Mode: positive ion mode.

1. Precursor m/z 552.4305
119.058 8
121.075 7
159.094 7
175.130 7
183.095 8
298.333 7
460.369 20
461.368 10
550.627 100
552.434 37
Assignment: Low-mass fragments fit 121.075 C7H9N2+. Observed at 577 s.

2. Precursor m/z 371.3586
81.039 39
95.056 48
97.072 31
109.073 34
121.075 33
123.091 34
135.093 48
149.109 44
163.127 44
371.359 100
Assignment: Low-mass fragments fit 123.091 C7H11N2+. Observed at 578 s.

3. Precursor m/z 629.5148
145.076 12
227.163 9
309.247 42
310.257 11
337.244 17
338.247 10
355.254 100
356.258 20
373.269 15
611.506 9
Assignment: Low-mass fragments fit 145.076 C9H9N2+. Observed at 578 s.

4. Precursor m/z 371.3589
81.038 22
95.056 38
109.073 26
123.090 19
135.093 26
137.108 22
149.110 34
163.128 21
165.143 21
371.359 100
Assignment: Low-mass fragments fit 137.108 C8H13N2+. Observed at 578 s.

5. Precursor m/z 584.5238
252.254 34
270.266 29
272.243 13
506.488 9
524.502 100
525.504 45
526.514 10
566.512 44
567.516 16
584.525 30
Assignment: Losses from the precursor: H2O to 566.512, C2H4O2 to 524.502. Observed at 578 s.

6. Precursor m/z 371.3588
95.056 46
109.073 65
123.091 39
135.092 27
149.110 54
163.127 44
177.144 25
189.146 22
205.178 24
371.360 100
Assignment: Low-mass fragments fit 123.091 C7H11N2+. Observed at 580 s.

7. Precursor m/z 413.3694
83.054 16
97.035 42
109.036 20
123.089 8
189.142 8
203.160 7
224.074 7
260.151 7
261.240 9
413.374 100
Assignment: Unknown. Observed at 580 s.

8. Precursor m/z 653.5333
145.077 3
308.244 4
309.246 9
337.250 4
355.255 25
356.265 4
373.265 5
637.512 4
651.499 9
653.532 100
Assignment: Unknown. Observed at 583 s.

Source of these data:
Species: Homo sapiens
Instrument: maXis
Study design: Evaluation of a fecal sampling kit by LC-MS, comparing swab storage solutions of 95% versus 100% ethanol. Kit components (swabs, solutions) and solvents were run as blanks alongside human fecal swab samples.
Material: feces on swab
Treatment: storage in 100% ethanol
Study: 20200205 FecalKit LCMS Evaluation
